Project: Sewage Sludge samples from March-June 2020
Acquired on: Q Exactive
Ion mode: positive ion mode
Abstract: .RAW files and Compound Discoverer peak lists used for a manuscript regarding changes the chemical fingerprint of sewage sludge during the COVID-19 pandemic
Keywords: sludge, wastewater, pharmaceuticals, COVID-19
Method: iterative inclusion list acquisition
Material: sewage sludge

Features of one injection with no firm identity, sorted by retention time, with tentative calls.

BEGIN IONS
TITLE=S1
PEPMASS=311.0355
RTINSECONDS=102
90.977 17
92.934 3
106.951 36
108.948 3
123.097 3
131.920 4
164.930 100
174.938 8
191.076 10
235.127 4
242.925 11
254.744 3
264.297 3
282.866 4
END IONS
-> Likely inorganic or metal-containing ion. Confidence 0.80.

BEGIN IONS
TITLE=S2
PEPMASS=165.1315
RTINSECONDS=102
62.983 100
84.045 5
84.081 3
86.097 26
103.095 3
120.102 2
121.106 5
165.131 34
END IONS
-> No confident match or formula.

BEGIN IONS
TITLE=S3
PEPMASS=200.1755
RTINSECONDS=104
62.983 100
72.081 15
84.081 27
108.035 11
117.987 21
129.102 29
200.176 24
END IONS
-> The ion is C10H22N3O+. Another ion of the same compound would help confirm this.

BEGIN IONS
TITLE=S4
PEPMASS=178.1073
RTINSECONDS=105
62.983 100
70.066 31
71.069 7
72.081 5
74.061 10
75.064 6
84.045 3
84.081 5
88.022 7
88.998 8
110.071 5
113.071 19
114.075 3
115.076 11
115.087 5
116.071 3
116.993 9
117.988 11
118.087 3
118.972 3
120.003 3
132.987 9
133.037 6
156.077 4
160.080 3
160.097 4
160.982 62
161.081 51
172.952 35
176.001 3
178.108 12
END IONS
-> Likely formula C7H15NO4 ([M+H]+, ion C7H16NO4+).

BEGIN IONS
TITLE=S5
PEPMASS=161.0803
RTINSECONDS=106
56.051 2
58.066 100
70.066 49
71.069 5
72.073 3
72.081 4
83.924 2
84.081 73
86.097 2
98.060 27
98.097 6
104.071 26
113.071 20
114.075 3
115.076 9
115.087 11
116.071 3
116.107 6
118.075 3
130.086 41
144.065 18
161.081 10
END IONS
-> Small ions: 115.087 C5H11N2O+, 115.076 C6H11O2+, 113.071 C5H9N2O+, 104.071 C4H10NO2+, 98.097 C6H12N+, 98.060 C5H8NO+, 84.081 C5H10N+.

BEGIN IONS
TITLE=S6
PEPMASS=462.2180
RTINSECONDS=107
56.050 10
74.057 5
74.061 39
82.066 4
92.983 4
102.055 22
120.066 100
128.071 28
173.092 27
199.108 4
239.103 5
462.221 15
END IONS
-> Small ions: 128.071 C6H10NO2+, 120.066 C4H10NO3+, 102.055 C4H8NO2+, 74.061 C3H8NO+.

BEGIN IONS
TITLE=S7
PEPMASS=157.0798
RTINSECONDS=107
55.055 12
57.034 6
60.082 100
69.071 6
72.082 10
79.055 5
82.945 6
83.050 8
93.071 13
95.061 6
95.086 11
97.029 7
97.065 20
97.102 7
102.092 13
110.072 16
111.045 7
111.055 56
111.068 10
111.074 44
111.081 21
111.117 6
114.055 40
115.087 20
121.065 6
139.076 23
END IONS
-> [M+H]+ of C6H9N3O2; best candidate, uncertain: histidine, NC(Cc1c[nH]cn1)C(=O)O. The selected precursor is its M+1 isotope peak. Confidence 0.69.

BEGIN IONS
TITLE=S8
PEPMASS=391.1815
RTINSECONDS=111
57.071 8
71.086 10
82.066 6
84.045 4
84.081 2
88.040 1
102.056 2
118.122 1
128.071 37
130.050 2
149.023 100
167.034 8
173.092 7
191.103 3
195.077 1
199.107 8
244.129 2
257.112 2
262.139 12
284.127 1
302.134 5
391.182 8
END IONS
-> Losses from the precursor: C5H7NO3 to 262.139. Small ions: 128.071 C6H10NO2+, 82.066 C5H8N+.

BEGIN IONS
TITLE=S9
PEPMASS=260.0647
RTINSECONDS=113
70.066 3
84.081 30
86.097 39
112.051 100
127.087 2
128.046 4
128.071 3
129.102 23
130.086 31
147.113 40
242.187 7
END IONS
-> Small ions: 112.051 C4H6N3O+.

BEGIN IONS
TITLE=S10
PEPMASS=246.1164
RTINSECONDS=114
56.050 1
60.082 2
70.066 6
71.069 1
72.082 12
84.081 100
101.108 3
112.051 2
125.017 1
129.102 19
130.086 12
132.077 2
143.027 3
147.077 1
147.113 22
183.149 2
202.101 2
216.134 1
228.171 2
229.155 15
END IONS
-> Small ions: 130.086 C6H12NO2+, 84.081 C5H10N+.

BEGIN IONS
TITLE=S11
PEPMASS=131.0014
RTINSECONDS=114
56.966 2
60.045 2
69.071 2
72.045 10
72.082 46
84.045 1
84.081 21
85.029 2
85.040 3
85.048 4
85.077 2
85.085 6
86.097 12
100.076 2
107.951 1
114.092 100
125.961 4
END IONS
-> Unknown.

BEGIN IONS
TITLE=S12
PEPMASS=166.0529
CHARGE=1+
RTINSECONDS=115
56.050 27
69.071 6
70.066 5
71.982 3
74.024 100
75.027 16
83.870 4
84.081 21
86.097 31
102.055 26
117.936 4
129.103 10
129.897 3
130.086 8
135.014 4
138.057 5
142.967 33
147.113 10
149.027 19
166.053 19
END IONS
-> [M+H]+ of C5H11NO3S, probably Methionine sulfoxide, C[S+]([O-])CCC(N)C(=O)O. Confidence 0.80.
Peak assignments: 166.053 = precursor; 149.027 = C5H9O3S+ (loss of NH3); 102.055 = C4H8NO2+ (piece *CCC(N)C(=O)O); 86.097 = C5H12N+ (loss of SO3); 84.081 = C5H10N+ (loss of H2O3S); 74.024 = C2H4NO2+ (loss of C3H8OS); 70.066 = C4H8N+ (loss of CH4O3S); 69.071 = C5H9+ (loss of H3NO3S); 56.050 = C3H6N+ (loss of C2H6O3S)
Chance of each structure for C5H11NO3S [M+H]+: 0.80 Methionine sulfoxide, C[S+]([O-])CCC(N)C(=O)O; 0.20 other

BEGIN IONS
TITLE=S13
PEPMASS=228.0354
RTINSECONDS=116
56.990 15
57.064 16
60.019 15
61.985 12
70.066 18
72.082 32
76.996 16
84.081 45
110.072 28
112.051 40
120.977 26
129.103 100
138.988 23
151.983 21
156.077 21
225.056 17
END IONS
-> Not annotated.

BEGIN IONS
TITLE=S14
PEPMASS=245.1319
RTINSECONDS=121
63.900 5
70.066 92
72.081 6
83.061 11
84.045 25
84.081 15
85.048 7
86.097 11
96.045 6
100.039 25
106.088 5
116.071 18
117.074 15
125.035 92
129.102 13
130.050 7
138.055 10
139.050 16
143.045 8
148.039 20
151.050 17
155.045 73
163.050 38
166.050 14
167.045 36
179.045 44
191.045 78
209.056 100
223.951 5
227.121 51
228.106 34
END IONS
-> The ion is C10H18N3O4+. The selected precursor is its M+1 isotope peak. Confidence 0.95.

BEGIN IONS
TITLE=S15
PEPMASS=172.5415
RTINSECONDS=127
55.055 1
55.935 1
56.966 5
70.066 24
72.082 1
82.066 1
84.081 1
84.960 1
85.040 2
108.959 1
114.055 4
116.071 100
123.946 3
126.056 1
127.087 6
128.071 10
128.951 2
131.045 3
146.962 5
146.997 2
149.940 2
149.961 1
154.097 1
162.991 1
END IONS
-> Not annotated.
